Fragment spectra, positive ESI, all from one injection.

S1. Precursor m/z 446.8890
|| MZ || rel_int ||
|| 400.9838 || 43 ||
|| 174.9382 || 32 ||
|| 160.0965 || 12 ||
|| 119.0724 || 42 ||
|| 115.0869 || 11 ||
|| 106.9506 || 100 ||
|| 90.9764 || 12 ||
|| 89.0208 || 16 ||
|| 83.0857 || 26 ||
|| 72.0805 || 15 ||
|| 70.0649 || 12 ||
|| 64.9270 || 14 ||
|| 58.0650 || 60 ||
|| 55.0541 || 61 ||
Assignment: By mass alone: 115.0869 C5H11N2O+, 83.0857 C6H11+, 72.0805 C4H10N+, 70.0649 C4H8N+, 58.0650 C3H8N+, 55.0541 C4H7+.

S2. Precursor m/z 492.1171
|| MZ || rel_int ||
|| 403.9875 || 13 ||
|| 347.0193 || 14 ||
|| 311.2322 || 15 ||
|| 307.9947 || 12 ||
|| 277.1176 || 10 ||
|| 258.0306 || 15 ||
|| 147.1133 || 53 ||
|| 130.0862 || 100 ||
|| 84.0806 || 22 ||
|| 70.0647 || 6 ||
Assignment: Candidate ion formulas, none certain: C23H23KN3O7+, score 0.11. By mass alone: 130.0862 C6H12NO2+, 84.0806 C5H10N+, 70.0647 C4H8N+.

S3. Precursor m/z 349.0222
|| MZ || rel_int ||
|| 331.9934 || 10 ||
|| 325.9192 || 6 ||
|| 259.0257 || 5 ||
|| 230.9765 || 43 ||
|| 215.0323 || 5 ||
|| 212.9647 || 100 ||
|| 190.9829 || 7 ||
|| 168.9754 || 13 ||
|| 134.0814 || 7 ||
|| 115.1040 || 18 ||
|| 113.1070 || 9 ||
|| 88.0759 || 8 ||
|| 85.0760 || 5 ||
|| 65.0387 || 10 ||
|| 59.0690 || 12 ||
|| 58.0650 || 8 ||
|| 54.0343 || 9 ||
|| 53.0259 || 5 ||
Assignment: By mass alone: 134.0814 C5H12NO3+, 113.1070 C6H13N2+, 88.0759 C4H10NO+, 65.0387 C5H5+, 58.0650 C3H8N+, 54.0343 C3H4N+.

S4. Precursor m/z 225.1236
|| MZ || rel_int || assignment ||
|| 208.0601 || 64 ||  ||
|| 180.1019 || 9 || C10H14NO2+ (loss of CH3NO) ||
|| 180.0658 || 31 || C9H10NO3+ (loss of C2H7N) ||
|| 143.1182 || 16 || C7H15N2O+ (loss of C4H2O2) ||
|| 138.9646 || 14 ||  ||
|| 136.0778 || 19 ||  ||
|| 134.0604 || 19 || C8H8NO+ (loss of C3H9NO2) ||
|| 130.0861 || 43 || C6H12NO2+ (loss of C5H5NO) ||
|| 130.0495 || 36 || C5H8NO3+ (loss of C6H9N) ||
|| 100.1118 || 11 || C6H14N+ (loss of C5H3NO3) ||
|| 97.0757 || 8 || C5H9N2+ (loss of C6H8O3) ||
|| 96.0441 || 72 || C5H6NO+ (loss of C6H11NO2) ||
|| 84.0806 || 100 || C5H10N+ (loss of C6H7NO3) ||
|| 84.0447 || 27 || C4H6NO+ (loss of C7H11NO2) ||
|| 77.0387 || 20 || C6H5+ (loss of C5H12N2O3) ||
Assignment: Ion formula probably C11H17N2O3+.

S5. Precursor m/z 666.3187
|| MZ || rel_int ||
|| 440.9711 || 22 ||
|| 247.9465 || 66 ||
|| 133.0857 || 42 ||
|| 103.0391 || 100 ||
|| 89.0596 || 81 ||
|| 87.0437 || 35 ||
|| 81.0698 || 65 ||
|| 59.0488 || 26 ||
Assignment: By mass alone: 133.0857 C6H13O3+, 103.0391 C4H7O3+, 89.0596 C4H9O2+, 87.0437 C4H7O2+, 81.0698 C6H9+, 59.0488 C3H7O+.

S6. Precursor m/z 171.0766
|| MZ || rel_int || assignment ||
|| 154.0946 || 15 ||  ||
|| 143.0851 || 14 ||  ||
|| 114.0910 || 34 ||  ||
|| 89.0708 || 100 || C3H9N2O+ (loss of C4H2O2) ||
|| 84.0447 || 38 || C4H6NO+ (loss of C3H5NO2) ||
|| 72.0443 || 52 || C3H6NO+ (loss of C4H5NO2) ||
|| 56.0501 || 36 || C3H6N+ (loss of C4H5NO3) ||
Assignment: C7H11N2O3+; most likely C7H10N2O3 as [M+H]+. No structure assigned.

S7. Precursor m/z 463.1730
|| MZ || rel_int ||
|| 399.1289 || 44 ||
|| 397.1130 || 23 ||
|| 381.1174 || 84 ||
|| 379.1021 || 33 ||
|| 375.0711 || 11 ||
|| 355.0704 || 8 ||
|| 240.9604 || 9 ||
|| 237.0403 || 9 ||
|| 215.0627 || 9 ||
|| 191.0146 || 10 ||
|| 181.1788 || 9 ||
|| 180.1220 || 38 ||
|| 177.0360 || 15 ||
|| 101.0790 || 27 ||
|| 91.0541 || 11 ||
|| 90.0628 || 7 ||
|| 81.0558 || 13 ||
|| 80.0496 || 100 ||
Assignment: By mass alone: 91.0541 C7H7+, 80.0496 C5H6N+.

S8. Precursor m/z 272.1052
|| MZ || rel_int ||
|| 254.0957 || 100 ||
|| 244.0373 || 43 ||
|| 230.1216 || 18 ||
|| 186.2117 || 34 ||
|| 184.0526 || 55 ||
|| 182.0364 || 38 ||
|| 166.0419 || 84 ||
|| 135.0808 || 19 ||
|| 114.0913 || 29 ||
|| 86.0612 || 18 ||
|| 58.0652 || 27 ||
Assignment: By mass alone: 135.0808 C9H11O+, 114.0913 C6H12NO+, 58.0652 C3H8N+.
